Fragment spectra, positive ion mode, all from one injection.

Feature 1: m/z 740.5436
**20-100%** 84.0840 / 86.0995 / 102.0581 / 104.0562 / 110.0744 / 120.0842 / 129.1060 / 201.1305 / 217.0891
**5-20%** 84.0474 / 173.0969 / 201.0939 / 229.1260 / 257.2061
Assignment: Ion formula probably C38H78NO12+. The call may need more than this one scan. Much of the strong signal is not assigned to this ion. RT = 269 s

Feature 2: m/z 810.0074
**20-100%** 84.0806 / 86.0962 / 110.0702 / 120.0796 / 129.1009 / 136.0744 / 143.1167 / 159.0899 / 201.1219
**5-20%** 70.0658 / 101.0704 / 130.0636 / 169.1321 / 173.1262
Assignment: Small ions: 101.0704 C4H9N2O+, 86.0962 C5H12N+, 84.0806 C5H10N+, 70.0658 C4H8N+. Often a marker: 86.0962 (leucine or isoleucine immonium), 84.0806 (lysine or pipecolate immonium), 70.0658 (proline immonium); isomers are possible. RT = 295 s

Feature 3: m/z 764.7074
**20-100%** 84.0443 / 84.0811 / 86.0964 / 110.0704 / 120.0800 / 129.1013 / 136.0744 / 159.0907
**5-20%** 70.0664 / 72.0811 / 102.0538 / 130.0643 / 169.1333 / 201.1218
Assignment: Small ions: 169.1333 C9H17N2O+, 130.0643 C9H8N+, 102.0538 C4H8NO2+, 86.0964 C5H12N+, 84.0811 C5H10N+, 84.0443 C4H6NO+, 72.0811 C4H10N+. Often a marker: 130.0643 (indole methylene), 86.0964 (leucine or isoleucine immonium), 84.0811 (lysine or pipecolate immonium); isomers are possible. RT = 291 s

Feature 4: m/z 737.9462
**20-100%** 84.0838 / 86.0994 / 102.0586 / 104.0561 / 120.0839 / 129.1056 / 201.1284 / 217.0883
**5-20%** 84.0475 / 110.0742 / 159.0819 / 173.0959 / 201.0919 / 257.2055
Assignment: Not annotated. RT = 268 s

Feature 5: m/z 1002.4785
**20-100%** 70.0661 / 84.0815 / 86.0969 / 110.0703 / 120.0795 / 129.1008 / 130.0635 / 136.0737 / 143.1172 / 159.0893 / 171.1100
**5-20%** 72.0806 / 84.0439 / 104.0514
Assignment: Small ions: 86.0969 C5H12N+, 84.0439 C4H6NO+, 72.0806 C4H10N+. Often a marker: 86.0969 (leucine or isoleucine immonium), 84.0439 (glutamate or glutamine fragment); isomers are possible. RT = 301 s

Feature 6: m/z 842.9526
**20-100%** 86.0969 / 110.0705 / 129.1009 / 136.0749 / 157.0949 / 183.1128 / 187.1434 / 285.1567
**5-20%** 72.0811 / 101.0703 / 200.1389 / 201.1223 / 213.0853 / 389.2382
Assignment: Small ions: 101.0703 C4H9N2O+, 86.0969 C5H12N+, 72.0811 C4H10N+. Often a marker: 86.0969 (leucine or isoleucine immonium); isomers are possible. RT = 245 s

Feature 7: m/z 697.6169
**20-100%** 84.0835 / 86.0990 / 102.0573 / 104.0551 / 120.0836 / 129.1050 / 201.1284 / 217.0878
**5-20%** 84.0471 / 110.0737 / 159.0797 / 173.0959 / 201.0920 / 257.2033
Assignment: No confident match or formula. RT = 265 s

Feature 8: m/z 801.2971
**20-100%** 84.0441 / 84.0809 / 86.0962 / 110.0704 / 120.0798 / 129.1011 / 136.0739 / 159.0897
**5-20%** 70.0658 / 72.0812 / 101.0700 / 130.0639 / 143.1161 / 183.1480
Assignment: Small ions: 130.0639 C9H8N+, 101.0700 C4H9N2O+, 86.0962 C5H12N+, 84.0809 C5H10N+, 84.0441 C4H6NO+, 72.0812 C4H10N+, 70.0658 C4H8N+. Often a marker: 130.0639 (indole methylene), 86.0962 (leucine or isoleucine immonium), 84.0809 (lysine or pipecolate immonium); isomers are possible. RT = 288 s

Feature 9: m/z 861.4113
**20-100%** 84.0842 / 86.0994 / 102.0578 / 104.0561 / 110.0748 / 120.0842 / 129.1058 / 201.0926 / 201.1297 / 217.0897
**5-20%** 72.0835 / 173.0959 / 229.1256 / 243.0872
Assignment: Not annotated. RT = 270 s

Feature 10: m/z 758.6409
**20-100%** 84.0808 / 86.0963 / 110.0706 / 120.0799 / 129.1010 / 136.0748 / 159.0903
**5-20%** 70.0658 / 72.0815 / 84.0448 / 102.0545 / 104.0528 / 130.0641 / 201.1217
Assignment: Small ions: 159.0903 C10H11N2+, 130.0641 C9H8N+, 102.0545 C4H8NO2+, 86.0963 C5H12N+, 84.0808 C5H10N+, 84.0448 C4H6NO+, 72.0815 C4H10N+, 70.0658 C4H8N+. Often a marker: 159.0903 (tryptophan immonium), 130.0641 (indole methylene), 86.0963 (leucine or isoleucine immonium); isomers are possible. RT = 291 s

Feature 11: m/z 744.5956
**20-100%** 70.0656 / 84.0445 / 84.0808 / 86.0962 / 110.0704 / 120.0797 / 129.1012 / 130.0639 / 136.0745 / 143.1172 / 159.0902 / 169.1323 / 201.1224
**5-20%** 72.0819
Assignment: Formula candidates: C41H83N3O6P+ (score 0.10, explains 93%). Small ions: 159.0902 C10H11N2+, 130.0639 C9H8N+, 86.0962 C5H12N+, 84.0808 C5H10N+, 84.0445 C4H6NO+, 70.0656 C4H8N+. Often a marker: 159.0902 (tryptophan immonium), 130.0639 (indole methylene), 86.0962 (leucine or isoleucine immonium); isomers are possible. RT = 293 s

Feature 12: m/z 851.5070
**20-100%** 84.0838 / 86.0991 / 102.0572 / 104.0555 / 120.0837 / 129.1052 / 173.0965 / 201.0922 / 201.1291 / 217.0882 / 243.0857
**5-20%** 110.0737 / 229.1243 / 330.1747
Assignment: Not annotated. RT = 267 s

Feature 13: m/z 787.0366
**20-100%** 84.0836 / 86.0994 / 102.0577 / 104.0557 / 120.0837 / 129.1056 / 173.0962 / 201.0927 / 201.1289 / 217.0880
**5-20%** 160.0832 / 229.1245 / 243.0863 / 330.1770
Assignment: Unassigned. RT = 268 s

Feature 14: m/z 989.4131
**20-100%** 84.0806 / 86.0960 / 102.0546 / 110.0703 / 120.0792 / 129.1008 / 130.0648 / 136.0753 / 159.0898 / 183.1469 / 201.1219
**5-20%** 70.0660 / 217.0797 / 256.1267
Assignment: Small ions: 136.0753 C8H10NO+, 130.0648 C9H8N+, 102.0546 C4H8NO2+, 86.0960 C5H12N+, 84.0806 C5H10N+. Often a marker: 136.0753 (tyrosine immonium), 130.0648 (indole methylene), 86.0960 (leucine or isoleucine immonium); isomers are possible. RT = 300 s

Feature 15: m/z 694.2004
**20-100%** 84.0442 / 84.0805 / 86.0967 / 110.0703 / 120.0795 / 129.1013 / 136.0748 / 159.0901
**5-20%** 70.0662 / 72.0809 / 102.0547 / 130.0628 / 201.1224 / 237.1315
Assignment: Small ions: 159.0901 C10H11N2+, 102.0547 C4H8NO2+, 86.0967 C5H12N+, 84.0805 C5H10N+, 84.0442 C4H6NO+, 72.0809 C4H10N+. Often a marker: 159.0901 (tryptophan immonium), 86.0967 (leucine or isoleucine immonium), 84.0805 (lysine or pipecolate immonium); isomers are possible. RT = 288 s

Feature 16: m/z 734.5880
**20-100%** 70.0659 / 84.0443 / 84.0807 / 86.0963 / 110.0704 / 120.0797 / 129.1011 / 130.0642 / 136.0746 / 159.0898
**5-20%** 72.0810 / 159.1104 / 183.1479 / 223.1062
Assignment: Small ions: 130.0642 C9H8N+, 86.0963 C5H12N+, 84.0807 C5H10N+, 84.0443 C4H6NO+, 72.0810 C4H10N+. Often a marker: 130.0642 (indole methylene), 86.0963 (leucine or isoleucine immonium), 84.0807 (lysine or pipecolate immonium); isomers are possible. RT = 286 s

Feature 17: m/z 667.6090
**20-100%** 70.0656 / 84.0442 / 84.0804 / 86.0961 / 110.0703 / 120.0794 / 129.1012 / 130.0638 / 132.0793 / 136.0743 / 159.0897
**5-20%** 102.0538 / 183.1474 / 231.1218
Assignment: Small ions: 132.0793 C9H10N+, 130.0638 C9H8N+, 102.0538 C4H8NO2+, 86.0961 C5H12N+, 84.0804 C5H10N+, 84.0442 C4H6NO+, 70.0656 C4H8N+. Often a marker: 130.0638 (indole methylene), 86.0961 (leucine or isoleucine immonium), 84.0804 (lysine or pipecolate immonium); isomers are possible. RT = 300 s

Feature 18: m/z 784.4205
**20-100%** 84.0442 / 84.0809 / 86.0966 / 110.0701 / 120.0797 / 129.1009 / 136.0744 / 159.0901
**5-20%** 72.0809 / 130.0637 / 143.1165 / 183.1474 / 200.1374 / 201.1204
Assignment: Small ions: 159.0901 C10H11N2+, 130.0637 C9H8N+, 86.0966 C5H12N+, 84.0809 C5H10N+, 84.0442 C4H6NO+, 72.0809 C4H10N+. Often a marker: 159.0901 (tryptophan immonium), 130.0637 (indole methylene), 86.0966 (leucine or isoleucine immonium); isomers are possible. RT = 287 s

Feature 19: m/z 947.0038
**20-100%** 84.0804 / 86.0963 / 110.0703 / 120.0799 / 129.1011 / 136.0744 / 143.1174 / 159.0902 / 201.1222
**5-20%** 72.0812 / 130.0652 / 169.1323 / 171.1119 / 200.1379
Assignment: Small ions: 159.0902 C10H11N2+, 130.0652 C9H8N+, 86.0963 C5H12N+, 84.0804 C5H10N+, 72.0812 C4H10N+. Often a marker: 159.0902 (tryptophan immonium), 130.0652 (indole methylene), 86.0963 (leucine or isoleucine immonium); isomers are possible. RT = 296 s

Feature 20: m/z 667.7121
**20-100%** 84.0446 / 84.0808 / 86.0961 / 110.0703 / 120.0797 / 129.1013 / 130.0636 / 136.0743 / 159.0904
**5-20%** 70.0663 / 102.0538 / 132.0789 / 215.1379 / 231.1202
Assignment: Small ions: 159.0904 C10H11N2+, 102.0538 C4H8NO2+, 86.0961 C5H12N+, 84.0808 C5H10N+, 84.0446 C4H6NO+. Often a marker: 159.0904 (tryptophan immonium), 86.0961 (leucine or isoleucine immonium), 84.0808 (lysine or pipecolate immonium); isomers are possible. RT = 300 s

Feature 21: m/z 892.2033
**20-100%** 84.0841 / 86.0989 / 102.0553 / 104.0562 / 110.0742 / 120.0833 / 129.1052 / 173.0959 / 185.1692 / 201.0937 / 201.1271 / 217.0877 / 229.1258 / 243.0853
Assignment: Small ions: 102.0553 C4H8NO2+. RT = 265 s

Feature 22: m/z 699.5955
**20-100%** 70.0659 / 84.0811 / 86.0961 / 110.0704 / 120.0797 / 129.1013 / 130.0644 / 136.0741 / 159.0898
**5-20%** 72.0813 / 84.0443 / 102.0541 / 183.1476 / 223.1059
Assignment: Small ions: 130.0644 C9H8N+, 102.0541 C4H8NO2+, 86.0961 C5H12N+, 84.0811 C5H10N+, 84.0443 C4H6NO+, 72.0813 C4H10N+. Often a marker: 130.0644 (indole methylene), 86.0961 (leucine or isoleucine immonium), 84.0811 (lysine or pipecolate immonium); isomers are possible. RT = 290 s

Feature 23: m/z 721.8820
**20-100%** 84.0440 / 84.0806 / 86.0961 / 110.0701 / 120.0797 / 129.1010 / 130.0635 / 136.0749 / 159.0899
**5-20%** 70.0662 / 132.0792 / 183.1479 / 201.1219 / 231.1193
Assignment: Small ions: 86.0961 C5H12N+, 84.0806 C5H10N+, 84.0440 C4H6NO+. Often a marker: 86.0961 (leucine or isoleucine immonium), 84.0806 (lysine or pipecolate immonium), 84.0440 (glutamate or glutamine fragment); isomers are possible. RT = 301 s

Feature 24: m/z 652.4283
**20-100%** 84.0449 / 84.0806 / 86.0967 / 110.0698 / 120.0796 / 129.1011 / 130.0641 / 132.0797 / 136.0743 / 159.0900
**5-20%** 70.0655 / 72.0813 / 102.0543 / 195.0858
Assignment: Small ions: 159.0900 C10H11N2+, 132.0797 C9H10N+, 130.0641 C9H8N+, 102.0543 C4H8NO2+, 86.0967 C5H12N+, 84.0806 C5H10N+, 84.0449 C4H6NO+, 72.0813 C4H10N+, 70.0655 C4H8N+. Often a marker: 159.0900 (tryptophan immonium), 130.0641 (indole methylene), 86.0967 (leucine or isoleucine immonium); isomers are possible. RT = 301 s

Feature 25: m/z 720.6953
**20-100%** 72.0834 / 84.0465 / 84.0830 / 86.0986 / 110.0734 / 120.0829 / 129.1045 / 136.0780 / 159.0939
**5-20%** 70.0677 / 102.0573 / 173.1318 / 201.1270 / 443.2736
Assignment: Ion formula probably C48H91NNaO+. Much of the strong signal is not assigned to this ion. RT = 275 s

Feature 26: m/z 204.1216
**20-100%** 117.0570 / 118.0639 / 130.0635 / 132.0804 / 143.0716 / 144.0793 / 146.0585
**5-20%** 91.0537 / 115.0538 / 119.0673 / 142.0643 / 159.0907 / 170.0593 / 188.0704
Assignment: Ion formula probably C9H18NO4+. The call may need more than this one scan. RT = 57 s

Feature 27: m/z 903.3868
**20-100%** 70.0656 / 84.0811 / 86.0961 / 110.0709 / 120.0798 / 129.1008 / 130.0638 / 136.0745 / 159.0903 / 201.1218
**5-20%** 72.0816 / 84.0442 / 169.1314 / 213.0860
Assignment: Small ions: 159.0903 C10H11N2+, 130.0638 C9H8N+, 86.0961 C5H12N+, 84.0811 C5H10N+, 84.0442 C4H6NO+, 70.0656 C4H8N+. Often a marker: 159.0903 (tryptophan immonium), 130.0638 (indole methylene), 86.0961 (leucine or isoleucine immonium); isomers are possible. RT = 296 s

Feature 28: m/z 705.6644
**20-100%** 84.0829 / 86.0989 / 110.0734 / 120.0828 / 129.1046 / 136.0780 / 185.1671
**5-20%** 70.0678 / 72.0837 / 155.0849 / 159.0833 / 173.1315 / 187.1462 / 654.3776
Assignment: Small ions: 173.1315 C13H17+, 155.0849 C12H11+. RT = 274 s

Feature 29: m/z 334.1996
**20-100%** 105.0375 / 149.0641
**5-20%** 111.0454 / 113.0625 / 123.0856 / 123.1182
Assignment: Ion formula probably C19H28NO4+. Much of the strong signal is not assigned to this ion. RT = 271 s

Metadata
Source: Rattus sp.
MS platform: maXis
Preparation in this study: C18 reversed-phase UHPLC with Bruker maXis Impact, positive polarity LC-MS/MS.
This injection: extract: dilution 1X; material: pelvic floor muscle
Study: Rat Pelvic Floor Muscles Test Dataset Upload 2
Accession: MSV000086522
